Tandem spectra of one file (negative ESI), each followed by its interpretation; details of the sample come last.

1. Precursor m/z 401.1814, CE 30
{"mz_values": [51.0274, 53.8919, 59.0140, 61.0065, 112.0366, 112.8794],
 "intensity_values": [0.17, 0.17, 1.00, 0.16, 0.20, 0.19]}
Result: Best ion formula, uncertain: C19H29O9-. A better scan would help confirm this. The spectrum may be mixed. Eluted at 2.0 min.
Assigned peaks: 59.0140: C2H3O2-

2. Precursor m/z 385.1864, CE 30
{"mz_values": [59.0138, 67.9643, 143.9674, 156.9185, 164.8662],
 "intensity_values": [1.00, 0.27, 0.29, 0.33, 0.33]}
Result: Best ion formula, uncertain: C19H29O8-. A better scan would help confirm this. The spectrum may be mixed. Eluted at 2.1 min.

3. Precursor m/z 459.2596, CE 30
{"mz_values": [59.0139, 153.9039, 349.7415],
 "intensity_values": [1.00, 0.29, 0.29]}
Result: Best ion formula, uncertain: C23H39O9-. This ion alone may not settle the call. The spectrum may be mixed. Eluted at 2.1 min.
Assigned peaks: 59.0139: C2H3O2-

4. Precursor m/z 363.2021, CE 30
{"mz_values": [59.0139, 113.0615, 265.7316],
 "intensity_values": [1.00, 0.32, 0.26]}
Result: Composition C17H31O8-; not identified further. The spectrum may be mixed. Eluted at 2.0 min.
Assigned peaks: 59.0139: C2H3O2-; 113.0615: C6H9O2-

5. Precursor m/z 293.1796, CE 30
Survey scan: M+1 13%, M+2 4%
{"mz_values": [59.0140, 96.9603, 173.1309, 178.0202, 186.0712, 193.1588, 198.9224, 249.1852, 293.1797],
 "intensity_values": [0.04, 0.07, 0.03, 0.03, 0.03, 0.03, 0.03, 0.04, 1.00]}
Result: Tentatively sodium-tetradecyl-sulfate, CCCCC(CC)CCC(CC(C)C)OS(=O)(=O)O or a related isomer (C14H30O4S, [M-H]-). Eluted at 2.1 min.

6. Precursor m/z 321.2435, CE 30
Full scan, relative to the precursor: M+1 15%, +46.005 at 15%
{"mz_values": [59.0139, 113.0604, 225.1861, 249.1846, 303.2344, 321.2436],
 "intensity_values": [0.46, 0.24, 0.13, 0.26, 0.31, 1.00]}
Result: Likely formula C20H34O3 ([M-H]-, ion C20H33O3-). Eluted at 2.1 min.
Assigned peaks: 59.0139: C2H3O2-; 113.0604: C6H9O2-; 225.1861: C14H25O2- loss of C6H8O; 321.2436: C20H33O3- (precursor)

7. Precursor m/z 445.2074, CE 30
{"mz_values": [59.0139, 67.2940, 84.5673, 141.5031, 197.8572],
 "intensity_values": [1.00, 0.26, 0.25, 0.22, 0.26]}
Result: Best ion formula, uncertain: C21H33O10-. This ion alone may not settle the call. The spectrum may be mixed. Eluted at 2.1 min.
Assigned peaks: 59.0139: C2H3O2-

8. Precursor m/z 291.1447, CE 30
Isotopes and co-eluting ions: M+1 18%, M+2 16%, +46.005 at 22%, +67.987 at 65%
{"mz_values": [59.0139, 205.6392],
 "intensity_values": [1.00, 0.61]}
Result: Composition C13H23O7-; not identified further. This ion alone may not settle the call. Eluted at 2.1 min.
Assigned peaks: 59.0139: C2H3O2-

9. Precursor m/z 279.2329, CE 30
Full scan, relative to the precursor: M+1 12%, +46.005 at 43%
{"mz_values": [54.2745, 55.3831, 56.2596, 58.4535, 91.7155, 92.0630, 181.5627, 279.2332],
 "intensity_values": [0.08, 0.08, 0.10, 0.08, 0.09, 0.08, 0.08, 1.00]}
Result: Best ion formula, uncertain: C18H31O2-. This ion alone may not settle the call. Eluted at 2.1 min.

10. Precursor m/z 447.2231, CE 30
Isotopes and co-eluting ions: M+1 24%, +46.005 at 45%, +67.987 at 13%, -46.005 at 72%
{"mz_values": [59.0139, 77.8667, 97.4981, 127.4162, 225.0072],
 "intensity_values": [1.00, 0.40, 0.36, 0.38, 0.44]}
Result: Best ion formula, uncertain: C21H35O10-. Some main peaks are unassigned, so the spectrum may be mixed. Eluted at 2.0 min.

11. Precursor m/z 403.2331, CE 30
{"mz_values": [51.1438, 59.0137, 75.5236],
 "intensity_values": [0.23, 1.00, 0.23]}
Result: Composition C20H35O8-; not identified further. A better scan would help confirm this. The spectrum may be mixed. Eluted at 2.1 min.
Assigned peaks: 59.0137: C2H3O2-

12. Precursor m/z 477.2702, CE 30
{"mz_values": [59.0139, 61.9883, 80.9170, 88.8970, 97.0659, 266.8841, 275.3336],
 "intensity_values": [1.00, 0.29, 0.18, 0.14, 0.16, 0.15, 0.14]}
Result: Best ion formula, uncertain: C23H41O10-. This ion alone may not settle the call. The spectrum may be mixed. Eluted at 2.1 min.
Assigned peaks: 59.0139: C2H3O2-; 97.0659: C6H9O-

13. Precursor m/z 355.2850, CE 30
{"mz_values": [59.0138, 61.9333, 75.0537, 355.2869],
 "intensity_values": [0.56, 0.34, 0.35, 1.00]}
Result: Composition C21H39O4-; not identified further. The spectrum may be mixed. Eluted at 2.1 min.

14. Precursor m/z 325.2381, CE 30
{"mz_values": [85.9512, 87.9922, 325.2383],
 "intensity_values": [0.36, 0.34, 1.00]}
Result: Best ion formula, uncertain: C19H33O4-. A better scan would help confirm this. The spectrum may be mixed. Eluted at 2.1 min.

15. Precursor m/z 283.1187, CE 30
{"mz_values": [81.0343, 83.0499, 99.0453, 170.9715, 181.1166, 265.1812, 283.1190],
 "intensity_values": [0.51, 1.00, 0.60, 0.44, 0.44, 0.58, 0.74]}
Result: Composition C14H19O6-; not identified further. A better scan would help confirm this. The spectrum may be mixed. Eluted at 2.1 min.
Assigned peaks: 81.0343: C5H5O-; 83.0499: C5H7O-; 99.0453: C5H7O2- loss of C9H12O4; 283.1190: C14H19O6- (precursor)

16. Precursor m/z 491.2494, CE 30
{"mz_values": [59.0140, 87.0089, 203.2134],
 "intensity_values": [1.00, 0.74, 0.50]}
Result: Best ion formula, uncertain: C23H39O11-. This ion alone may not settle the call. The spectrum may be mixed. Eluted at 2.1 min.
Assigned peaks: 59.0140: C2H3O2-; 87.0089: C3H3O3-

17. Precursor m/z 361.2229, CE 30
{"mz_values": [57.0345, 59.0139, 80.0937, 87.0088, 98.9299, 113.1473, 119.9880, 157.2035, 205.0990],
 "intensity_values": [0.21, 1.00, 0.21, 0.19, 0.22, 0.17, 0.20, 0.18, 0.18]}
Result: Composition C18H33O7-; not identified further. A better scan would help confirm this. The spectrum may be mixed. Eluted at 2.0 min.
Assigned peaks: 57.0345: C3H5O-; 59.0139: C2H3O2-; 87.0088: C3H3O3-

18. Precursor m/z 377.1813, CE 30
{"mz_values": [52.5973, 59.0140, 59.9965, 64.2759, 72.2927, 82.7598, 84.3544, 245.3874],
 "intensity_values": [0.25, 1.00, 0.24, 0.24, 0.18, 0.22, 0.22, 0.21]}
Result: Best ion formula, uncertain: C17H29O9-. A better scan would help confirm this. Some main peaks are unassigned, so the spectrum may be mixed. The spectrum may be mixed. Eluted at 2.1 min.

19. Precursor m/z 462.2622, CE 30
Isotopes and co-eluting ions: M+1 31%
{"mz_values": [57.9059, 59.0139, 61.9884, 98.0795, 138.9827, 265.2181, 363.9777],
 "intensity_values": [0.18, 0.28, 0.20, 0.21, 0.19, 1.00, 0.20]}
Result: Best ion formula, uncertain: C22H41NO7P-. Eluted at 2.0 min.
Assigned peaks: 59.0139: C2H3O2-; 265.2181: C17H29O2- loss of C5H12NO5P

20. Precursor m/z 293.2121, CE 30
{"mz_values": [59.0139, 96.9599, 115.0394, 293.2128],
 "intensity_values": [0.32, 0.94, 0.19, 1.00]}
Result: Composition C18H29O3-; not identified further. A better scan would help confirm this. The spectrum may be mixed. Eluted at 2.1 min.

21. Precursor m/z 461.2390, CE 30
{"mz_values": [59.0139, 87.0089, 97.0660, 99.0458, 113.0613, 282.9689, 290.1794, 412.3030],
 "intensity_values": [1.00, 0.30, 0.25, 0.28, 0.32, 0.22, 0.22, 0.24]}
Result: Best ion formula, uncertain: C22H37O10-. The spectrum may be mixed. Eluted at 2.0 min.
Assigned peaks: 59.0139: C2H3O2-; 87.0089: C3H3O3-; 97.0660: C6H9O-; 99.0458: C5H7O2-; 113.0613: C6H9O2-

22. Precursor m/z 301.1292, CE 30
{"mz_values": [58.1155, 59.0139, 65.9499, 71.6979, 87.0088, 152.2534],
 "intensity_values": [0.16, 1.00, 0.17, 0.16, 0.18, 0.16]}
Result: Best ion formula, uncertain: C14H21O7-. The spectrum may be mixed. Eluted at 2.1 min.
Assigned peaks: 59.0139: C2H3O2-; 87.0088: C3H3O3-

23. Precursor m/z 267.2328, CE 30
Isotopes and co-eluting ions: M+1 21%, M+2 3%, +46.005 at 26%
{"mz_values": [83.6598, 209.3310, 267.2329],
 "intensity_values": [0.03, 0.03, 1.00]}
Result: Composition C17H31O2-; not identified further. A better scan would help confirm this. Eluted at 2.0 min.

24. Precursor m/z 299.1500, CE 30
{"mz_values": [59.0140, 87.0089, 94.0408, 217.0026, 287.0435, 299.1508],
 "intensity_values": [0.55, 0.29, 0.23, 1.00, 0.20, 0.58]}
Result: No annotation. The spectrum may be mixed. Eluted at 2.1 min.

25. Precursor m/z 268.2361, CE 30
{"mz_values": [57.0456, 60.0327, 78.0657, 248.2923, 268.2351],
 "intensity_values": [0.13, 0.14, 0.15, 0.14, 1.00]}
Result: Best ion formula, uncertain: C17H31O2-. What was isolated is the M+1 isotope of that ion. The spectrum may be mixed. Eluted at 2.1 min.

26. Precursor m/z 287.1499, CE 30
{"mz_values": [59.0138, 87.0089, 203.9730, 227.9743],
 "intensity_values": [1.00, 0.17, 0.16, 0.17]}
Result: Best ion formula, uncertain: C14H23O6-. The spectrum may be mixed. Eluted at 2.0 min.
Assigned peaks: 59.0138: C2H3O2-; 87.0089: C3H3O3-

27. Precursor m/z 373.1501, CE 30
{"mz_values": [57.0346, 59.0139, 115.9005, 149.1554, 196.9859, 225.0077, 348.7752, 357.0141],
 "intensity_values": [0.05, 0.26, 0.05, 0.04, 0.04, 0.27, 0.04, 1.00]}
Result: Best ion formula, uncertain: C17H25O9-. A better scan would help confirm this. Some main peaks are unassigned, so the spectrum may be mixed. The spectrum may be mixed. Eluted at 2.1 min.

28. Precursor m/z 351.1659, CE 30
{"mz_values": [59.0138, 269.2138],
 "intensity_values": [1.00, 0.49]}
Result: Best ion formula, uncertain: C15H27O9-. A better scan would help confirm this. The spectrum may be mixed. Eluted at 2.1 min.
Assigned peaks: 59.0138: C2H3O2-

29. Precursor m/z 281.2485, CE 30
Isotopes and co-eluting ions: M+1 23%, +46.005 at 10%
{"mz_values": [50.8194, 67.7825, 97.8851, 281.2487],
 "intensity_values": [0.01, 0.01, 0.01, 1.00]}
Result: Best ion formula, uncertain: C18H33O2-. A better scan would help confirm this. Eluted at 2.1 min.

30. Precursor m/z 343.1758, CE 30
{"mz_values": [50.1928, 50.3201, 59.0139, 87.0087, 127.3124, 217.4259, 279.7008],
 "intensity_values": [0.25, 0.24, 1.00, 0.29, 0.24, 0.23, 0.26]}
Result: Composition C17H27O7-; not identified further. The spectrum may be mixed. Eluted at 2.1 min.
Assigned peaks: 59.0139: C2H3O2-; 87.0087: C3H3O3-

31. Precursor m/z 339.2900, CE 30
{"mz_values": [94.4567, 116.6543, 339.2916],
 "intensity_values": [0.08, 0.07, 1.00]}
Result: Best ion formula, uncertain: C21H39O3-. A better scan would help confirm this. The spectrum may be mixed. Eluted at 2.0 min.

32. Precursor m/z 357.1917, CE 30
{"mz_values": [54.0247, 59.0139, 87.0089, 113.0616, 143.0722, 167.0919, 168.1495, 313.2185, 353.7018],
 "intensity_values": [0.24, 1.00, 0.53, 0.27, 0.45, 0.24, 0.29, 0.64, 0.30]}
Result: Composition C18H29O7-; not identified further. A better scan would help confirm this. The spectrum may be mixed. Eluted at 2.1 min.
Assigned peaks: 59.0139: C2H3O2-; 87.0089: C3H3O3-; 113.0616: C6H9O2-; 143.0722: C7H11O3-; 167.0919: C6H15O5- loss of C12H14O2

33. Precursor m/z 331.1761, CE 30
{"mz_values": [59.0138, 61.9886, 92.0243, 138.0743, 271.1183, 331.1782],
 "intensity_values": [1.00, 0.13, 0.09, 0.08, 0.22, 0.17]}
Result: Composition C16H27O7-; not identified further. A better scan would help confirm this. The spectrum may be mixed. Eluted at 2.1 min.
Assigned peaks: 59.0138: C2H3O2-; 271.1183: C13H19O6- loss of C3H8O; 331.1782: C16H27O7- (precursor)

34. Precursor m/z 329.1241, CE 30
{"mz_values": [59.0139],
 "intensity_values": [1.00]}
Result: Composition C15H21O8-; not identified further. A better scan would help confirm this. The spectrum may be mixed. Eluted at 2.1 min.
Assigned peaks: 59.0139: C2H3O2-

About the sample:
Instrument: Thermo Orbitrap ID-X Tribrid
Run type: pooled QC
Method: negative mode lipidomics, C18
Sample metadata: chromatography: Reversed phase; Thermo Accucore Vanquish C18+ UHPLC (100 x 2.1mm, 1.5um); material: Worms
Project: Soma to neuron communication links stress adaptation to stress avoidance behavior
